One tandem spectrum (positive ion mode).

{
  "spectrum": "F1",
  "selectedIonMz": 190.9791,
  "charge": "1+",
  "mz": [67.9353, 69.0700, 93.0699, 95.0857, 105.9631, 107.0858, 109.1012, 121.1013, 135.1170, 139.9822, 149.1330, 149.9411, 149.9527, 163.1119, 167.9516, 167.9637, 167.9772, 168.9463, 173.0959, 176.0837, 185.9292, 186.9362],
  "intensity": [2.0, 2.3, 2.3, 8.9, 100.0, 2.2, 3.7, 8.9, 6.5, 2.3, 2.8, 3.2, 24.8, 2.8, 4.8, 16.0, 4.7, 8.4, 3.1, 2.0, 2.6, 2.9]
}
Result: Likely inorganic or metal-containing ion. A better scan would help confirm this. Retention time: 7.1 min.

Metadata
Organism: Homo sapiens
Acquired on: Q Exactive
Study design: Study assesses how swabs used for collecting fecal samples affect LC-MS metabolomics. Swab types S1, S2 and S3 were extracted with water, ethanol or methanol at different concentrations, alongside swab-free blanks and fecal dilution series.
Method: C18 RP-UHPLC Q Exactive positive
Material: feces
Data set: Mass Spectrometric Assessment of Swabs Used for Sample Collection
